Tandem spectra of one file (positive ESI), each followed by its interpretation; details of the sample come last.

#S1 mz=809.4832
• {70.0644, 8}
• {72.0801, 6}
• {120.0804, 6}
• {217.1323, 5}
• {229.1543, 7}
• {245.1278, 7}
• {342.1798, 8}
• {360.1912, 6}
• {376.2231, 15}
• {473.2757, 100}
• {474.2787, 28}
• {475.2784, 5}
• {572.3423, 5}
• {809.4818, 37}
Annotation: Low-mass fragments fit 72.0801 C4H10N+, 70.0644 C4H8N+. No confident formula. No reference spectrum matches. Observed at 475 s.

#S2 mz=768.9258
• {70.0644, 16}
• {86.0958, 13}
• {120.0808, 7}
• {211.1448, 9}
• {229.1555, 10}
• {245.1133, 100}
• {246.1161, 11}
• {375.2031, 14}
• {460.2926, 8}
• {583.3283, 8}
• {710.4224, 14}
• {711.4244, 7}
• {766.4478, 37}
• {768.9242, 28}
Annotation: Low-mass fragments fit 86.0958 C5H12N+, 70.0644 C4H8N+. No confident formula. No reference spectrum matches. Observed at 485 s.

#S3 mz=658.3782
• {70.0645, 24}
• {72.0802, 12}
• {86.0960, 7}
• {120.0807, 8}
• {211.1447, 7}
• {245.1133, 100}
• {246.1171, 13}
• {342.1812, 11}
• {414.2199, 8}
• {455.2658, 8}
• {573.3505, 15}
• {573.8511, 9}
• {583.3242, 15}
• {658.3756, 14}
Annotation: Low-mass fragments fit 86.0960 C5H12N+, 72.0802 C4H10N+, 70.0645 C4H8N+. No confident formula. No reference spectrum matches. Observed at 461 s.

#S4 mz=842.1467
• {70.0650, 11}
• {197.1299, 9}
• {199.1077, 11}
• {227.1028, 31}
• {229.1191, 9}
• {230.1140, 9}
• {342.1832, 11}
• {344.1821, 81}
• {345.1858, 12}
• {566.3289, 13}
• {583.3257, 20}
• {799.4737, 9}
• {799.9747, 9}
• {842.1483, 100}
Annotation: Low-mass fragments fit 70.0650 C4H8N+. No confident formula. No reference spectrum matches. Observed at 467 s.

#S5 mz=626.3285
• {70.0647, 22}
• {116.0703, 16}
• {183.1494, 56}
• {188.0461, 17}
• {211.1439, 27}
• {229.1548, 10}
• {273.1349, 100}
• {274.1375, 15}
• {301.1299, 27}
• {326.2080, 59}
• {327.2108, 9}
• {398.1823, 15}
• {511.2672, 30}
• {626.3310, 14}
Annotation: C31H44N7O7+; most likely C31H43N7O7 as [M+H]+. No structure assigned. Confidence 0.75. Observed at 470 s.
Fragment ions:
626.3310 C31H44N7O7+ (precursor)
398.1823 C20H24N5O4+
229.1548 C11H21N2O3+
188.0461 C9H6N3O2+
116.0703 C5H10NO2+
70.0647 C4H8N+

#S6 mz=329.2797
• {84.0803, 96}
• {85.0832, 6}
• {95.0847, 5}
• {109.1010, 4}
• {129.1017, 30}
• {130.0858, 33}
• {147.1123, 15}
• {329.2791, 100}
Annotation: [M+H]+ of C18H36N2O3; a weak lead is Lauroyl Lysine, CCCCCCCCCCCC(=O)NCCCCC(N)C(=O)O or something close to it. Class: Carboxylic acids and derivatives. Confidence 0.63. Observed at 525 s.
Ranked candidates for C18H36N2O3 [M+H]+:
Lauroyl Lysine, CCCCCCCCCCCC(=O)NCCCCC(N)C(=O)O: 0.63
Lys-C12:0, CCCCCCCCCCCC(=O)NC(CCCCN)C(=O)O: 0.10
none of these: 0.27
Fragment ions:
329.2791 C18H37N2O3+ (precursor)
147.1123 C6H15N2O2+
130.0858 C6H12NO2+
129.1017 C6H13N2O+
109.1010 C8H13+
95.0847 C7H11+
84.0803 C5H10N+

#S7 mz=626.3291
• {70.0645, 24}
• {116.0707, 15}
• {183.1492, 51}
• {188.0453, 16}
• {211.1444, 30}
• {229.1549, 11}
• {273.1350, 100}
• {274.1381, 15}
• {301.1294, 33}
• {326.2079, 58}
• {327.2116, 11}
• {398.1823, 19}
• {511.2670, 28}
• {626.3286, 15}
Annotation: C31H44N7O7+; most likely C31H43N7O7 as [M+H]+. No structure assigned. Confidence 0.75. Observed at 471 s.
Fragment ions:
626.3286 C31H44N7O7+ (precursor)
398.1823 C20H24N5O4+
229.1549 C11H21N2O3+
188.0453 C9H6N3O2+
116.0707 C5H10NO2+
70.0645 C4H8N+

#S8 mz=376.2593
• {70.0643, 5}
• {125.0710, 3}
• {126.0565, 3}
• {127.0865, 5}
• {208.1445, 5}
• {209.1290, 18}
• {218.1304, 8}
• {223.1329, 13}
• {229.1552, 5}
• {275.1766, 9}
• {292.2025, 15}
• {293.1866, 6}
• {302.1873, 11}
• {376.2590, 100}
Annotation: Tentatively CC(C)(C)C(=O)Nc1cc(NC(=O)C(C)(C)C)cc(NC(=O)C(C)(C)C)c1 (C21H33N3O3, [M+H]+). Class: Benzene and substituted derivatives. Confidence 0.67. Observed at 567 s.
Ranked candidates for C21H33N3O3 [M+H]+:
CC(C)(C)C(=O)Nc1cc(NC(=O)C(C)(C)C)cc(NC(=O)C(C)(C)C)c1: 0.67
none of these: 0.33
Fragment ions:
376.2590 C21H34N3O3+ (precursor)
302.1873 C17H24N3O2+ (C4H10O lost)
293.1866 C16H25N2O3+ (C5H9N lost)
292.2025 C16H26N3O2+ (C5H8O lost)
275.1766 C16H23N2O2+
229.1552 C11H21N2O3+
223.1329 C13H19O3+
209.1290 C11H17N2O2+
208.1445 C11H18N3O+
127.0865 C6H11N2O+
125.0710 C6H9N2O+
70.0643 C4H8N+

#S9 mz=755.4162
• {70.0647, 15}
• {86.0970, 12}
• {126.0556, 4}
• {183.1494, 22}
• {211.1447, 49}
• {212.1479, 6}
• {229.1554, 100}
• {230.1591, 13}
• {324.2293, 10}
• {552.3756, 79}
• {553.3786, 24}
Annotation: Low-mass fragments fit 86.0970 C5H12N+, 70.0647 C4H8N+. No confident formula. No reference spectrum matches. Observed at 549 s.

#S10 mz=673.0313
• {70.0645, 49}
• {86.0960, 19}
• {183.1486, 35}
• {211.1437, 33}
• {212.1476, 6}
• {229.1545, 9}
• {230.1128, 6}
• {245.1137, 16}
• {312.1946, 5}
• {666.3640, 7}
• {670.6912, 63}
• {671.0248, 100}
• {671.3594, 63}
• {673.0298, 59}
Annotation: Low-mass fragments fit 86.0960 C5H12N+, 70.0645 C4H8N+. No confident formula. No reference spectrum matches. Observed at 460 s.

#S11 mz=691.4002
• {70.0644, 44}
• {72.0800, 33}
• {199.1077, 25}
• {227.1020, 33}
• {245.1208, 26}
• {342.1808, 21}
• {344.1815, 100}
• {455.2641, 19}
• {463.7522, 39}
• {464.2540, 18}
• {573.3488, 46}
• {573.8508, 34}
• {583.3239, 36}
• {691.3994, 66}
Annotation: Low-mass fragments fit 72.0800 C4H10N+, 70.0644 C4H8N+. No confident formula. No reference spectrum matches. Observed at 476 s.

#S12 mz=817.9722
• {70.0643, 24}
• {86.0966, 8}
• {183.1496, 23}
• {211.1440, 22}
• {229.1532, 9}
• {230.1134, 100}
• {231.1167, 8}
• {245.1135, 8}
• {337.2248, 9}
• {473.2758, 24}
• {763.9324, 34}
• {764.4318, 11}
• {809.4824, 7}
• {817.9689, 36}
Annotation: Low-mass fragments fit 86.0966 C5H12N+, 70.0643 C4H8N+. No confident formula. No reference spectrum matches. Observed at 483 s.

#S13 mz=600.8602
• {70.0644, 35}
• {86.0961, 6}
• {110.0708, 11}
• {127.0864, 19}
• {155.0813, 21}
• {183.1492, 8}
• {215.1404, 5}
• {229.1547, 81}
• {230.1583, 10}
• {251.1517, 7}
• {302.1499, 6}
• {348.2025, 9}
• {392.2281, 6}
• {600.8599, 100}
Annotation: Low-mass fragments fit 86.0961 C5H12N+, 70.0644 C4H8N+. No confident formula. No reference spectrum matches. Observed at 471 s.

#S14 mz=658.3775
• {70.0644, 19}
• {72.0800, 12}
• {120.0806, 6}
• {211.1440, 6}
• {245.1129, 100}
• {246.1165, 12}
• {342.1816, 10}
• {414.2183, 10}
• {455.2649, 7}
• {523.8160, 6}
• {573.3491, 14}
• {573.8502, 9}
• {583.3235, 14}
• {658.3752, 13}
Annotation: Low-mass fragments fit 72.0800 C4H10N+, 70.0644 C4H8N+. No confident formula. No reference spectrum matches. Observed at 460 s.

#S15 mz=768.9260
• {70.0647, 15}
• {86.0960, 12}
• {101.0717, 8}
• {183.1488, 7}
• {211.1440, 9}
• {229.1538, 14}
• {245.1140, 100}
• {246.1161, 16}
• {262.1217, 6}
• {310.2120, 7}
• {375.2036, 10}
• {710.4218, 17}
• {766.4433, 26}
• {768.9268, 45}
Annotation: Low-mass fragments fit 101.0717 C4H9N2O+, 86.0960 C5H12N+, 70.0647 C4H8N+. No confident formula. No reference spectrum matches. Observed at 484 s.

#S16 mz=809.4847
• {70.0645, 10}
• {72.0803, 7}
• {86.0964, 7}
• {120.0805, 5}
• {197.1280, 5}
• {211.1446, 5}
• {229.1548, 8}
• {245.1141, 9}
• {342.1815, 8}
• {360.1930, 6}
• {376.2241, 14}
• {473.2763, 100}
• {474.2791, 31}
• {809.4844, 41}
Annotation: Low-mass fragments fit 86.0964 C5H12N+, 72.0803 C4H10N+, 70.0645 C4H8N+. No confident formula. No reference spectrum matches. Observed at 489 s.

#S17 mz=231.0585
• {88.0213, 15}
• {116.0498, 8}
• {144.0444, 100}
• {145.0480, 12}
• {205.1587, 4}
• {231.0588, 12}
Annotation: Tentatively 3-(4,5-dihydro-1,3-thiazole-2-carbonyl)-1H-indole, O=C(C1=NCCS1)c1c[nH]c2ccccc12 (C12H10N2OS, [M+H]+). Class: Indoles and derivatives. Confidence 0.56. Observed at 456 s.
Ranked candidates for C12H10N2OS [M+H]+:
3-(4,5-dihydro-1,3-thiazole-2-carbonyl)-1H-indole, O=C(C1=NCCS1)c1c[nH]c2ccccc12: 0.56
none of these: 0.44
Fragment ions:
231.0588 C12H11N2OS+ (precursor)
144.0444 C9H6NO+ (C3H5NS lost)
116.0498 C8H6N+
88.0213 C3H6NS+

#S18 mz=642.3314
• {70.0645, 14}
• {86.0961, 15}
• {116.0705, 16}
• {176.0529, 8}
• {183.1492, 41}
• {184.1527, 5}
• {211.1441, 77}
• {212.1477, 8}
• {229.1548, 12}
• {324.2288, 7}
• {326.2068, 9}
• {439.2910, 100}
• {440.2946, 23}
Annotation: Low-mass fragments fit 116.0705 C5H10NO2+, 86.0961 C5H12N+, 70.0645 C4H8N+. No confident formula. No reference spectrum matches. Observed at 486 s.

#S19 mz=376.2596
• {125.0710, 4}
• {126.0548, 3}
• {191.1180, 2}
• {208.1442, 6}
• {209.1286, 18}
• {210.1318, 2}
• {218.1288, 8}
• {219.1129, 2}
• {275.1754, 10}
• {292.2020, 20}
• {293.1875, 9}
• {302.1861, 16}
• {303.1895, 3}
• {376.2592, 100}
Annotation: [M+H]+ of C21H33N3O3, probably CC(C)(C)C(=O)Nc1cc(NC(=O)C(C)(C)C)cc(NC(=O)C(C)(C)C)c1. Class: Benzene and substituted derivatives. Confidence 0.71. Observed at 568 s.
Ranked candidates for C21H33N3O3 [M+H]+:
CC(C)(C)C(=O)Nc1cc(NC(=O)C(C)(C)C)cc(NC(=O)C(C)(C)C)c1: 0.71
none of these: 0.29
Fragment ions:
376.2592 C21H34N3O3+ (precursor)
302.1861 C17H24N3O2+ (C4H10O lost)
292.2020 C16H26N3O2+ (*Nc1cc(NC(=O)C(C)(C)C)cc(NC(=O)C(C)(C)C)c1)
275.1754 C16H23N2O2+ (*c1cc(NC(=O)C(C)(C)C)cc(NC(=O)C(C)(C)C)c1)
219.1129 C12H15N2O2+
218.1288 C12H16N3O+
209.1286 C11H17N2O2+
208.1442 C11H18N3O+
191.1180 C11H15N2O+
126.0548 C6H8NO2+
125.0710 C6H9N2O+

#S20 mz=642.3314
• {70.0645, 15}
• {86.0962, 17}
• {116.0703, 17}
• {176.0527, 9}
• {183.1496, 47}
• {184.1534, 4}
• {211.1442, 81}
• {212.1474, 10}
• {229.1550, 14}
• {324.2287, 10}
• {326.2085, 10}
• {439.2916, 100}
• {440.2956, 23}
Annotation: Low-mass fragments fit 116.0703 C5H10NO2+, 86.0962 C5H12N+, 70.0645 C4H8N+. No confident formula. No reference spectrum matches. Observed at 489 s.

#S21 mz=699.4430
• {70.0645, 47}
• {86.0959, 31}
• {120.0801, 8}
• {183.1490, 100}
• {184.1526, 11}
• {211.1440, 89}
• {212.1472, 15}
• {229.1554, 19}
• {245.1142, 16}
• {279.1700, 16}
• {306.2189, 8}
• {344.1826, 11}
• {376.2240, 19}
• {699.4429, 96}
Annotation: C37H59N6O7+; most likely C37H58N6O7 as [M+H]+. No structure assigned. Confidence 0.76. Observed at 455 s.
Fragment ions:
699.4429 C37H59N6O7+ (precursor)
279.1700 C15H23N2O3+
229.1554 C11H21N2O3+
86.0959 C5H12N+
70.0645 C4H8N+

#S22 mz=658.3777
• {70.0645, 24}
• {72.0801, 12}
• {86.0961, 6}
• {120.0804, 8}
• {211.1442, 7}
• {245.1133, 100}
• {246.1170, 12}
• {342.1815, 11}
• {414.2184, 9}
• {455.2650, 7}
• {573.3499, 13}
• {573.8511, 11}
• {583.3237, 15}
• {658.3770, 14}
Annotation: Low-mass fragments fit 86.0961 C5H12N+, 72.0801 C4H10N+, 70.0645 C4H8N+. No confident formula. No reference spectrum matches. Observed at 463 s.

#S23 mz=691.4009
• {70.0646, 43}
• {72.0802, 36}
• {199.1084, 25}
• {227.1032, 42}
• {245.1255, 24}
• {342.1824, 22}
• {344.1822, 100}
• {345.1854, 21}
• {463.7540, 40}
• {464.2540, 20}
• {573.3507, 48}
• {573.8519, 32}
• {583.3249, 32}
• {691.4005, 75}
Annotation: Low-mass fragments fit 72.0802 C4H10N+, 70.0646 C4H8N+. No confident formula. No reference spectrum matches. Observed at 478 s.

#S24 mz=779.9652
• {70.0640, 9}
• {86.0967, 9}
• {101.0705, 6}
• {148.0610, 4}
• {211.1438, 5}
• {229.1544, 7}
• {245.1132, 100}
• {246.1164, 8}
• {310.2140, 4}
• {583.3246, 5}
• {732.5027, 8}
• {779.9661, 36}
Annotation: Low-mass fragments fit 101.0705 C4H9N2O+, 86.0967 C5H12N+, 70.0640 C4H8N+. No confident formula. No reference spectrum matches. Observed at 506 s.

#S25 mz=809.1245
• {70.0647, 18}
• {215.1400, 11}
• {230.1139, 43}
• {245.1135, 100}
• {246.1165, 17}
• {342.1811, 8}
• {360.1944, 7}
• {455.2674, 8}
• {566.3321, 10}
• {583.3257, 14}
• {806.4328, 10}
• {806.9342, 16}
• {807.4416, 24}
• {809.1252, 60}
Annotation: Low-mass fragments fit 70.0647 C4H8N+. No confident formula. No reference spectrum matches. Observed at 452 s.

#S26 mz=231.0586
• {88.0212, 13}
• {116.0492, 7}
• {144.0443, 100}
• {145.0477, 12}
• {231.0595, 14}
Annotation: Tentatively 3-(4,5-dihydro-1,3-thiazole-2-carbonyl)-1H-indole, O=C(C1=NCCS1)c1c[nH]c2ccccc12 (C12H10N2OS, [M+H]+). Class: Indoles and derivatives. Confidence 0.56. Observed at 455 s.
Ranked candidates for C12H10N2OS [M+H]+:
3-(4,5-dihydro-1,3-thiazole-2-carbonyl)-1H-indole, O=C(C1=NCCS1)c1c[nH]c2ccccc12: 0.56
none of these: 0.44
Fragment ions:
231.0595 C12H11N2OS+ (precursor)
144.0443 C9H6NO+ (C3H5NS lost)
116.0492 C8H6N+
88.0212 C3H6NS+

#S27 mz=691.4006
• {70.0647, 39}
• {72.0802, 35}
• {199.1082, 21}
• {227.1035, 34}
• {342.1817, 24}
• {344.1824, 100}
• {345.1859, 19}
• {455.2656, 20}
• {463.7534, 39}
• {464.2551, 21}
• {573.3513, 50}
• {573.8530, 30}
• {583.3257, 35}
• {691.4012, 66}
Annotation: Low-mass fragments fit 72.0802 C4H10N+, 70.0647 C4H8N+. No confident formula. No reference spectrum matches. Observed at 472 s.

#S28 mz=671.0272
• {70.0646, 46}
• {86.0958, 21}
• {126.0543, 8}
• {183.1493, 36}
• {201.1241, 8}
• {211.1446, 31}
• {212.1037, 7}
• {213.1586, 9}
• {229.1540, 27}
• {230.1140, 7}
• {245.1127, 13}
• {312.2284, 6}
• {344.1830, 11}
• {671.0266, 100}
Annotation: Low-mass fragments fit 86.0958 C5H12N+, 70.0646 C4H8N+. No confident formula. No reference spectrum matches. Observed at 452 s.

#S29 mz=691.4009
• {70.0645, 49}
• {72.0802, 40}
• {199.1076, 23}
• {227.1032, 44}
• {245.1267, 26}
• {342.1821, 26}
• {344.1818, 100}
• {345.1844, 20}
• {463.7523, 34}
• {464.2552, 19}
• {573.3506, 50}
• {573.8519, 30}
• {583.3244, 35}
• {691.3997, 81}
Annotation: Low-mass fragments fit 72.0802 C4H10N+, 70.0645 C4H8N+. No confident formula. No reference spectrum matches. Observed at 479 s.

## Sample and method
Sample origin: Burkholderia
Acquired on: impact
Extract: solid-phase extraction
Medium: LB
Time: 48 h
Strain: Burkholderia multivorans ATCC 17616
Study: Burkholderia trimethoprim LB
Accession: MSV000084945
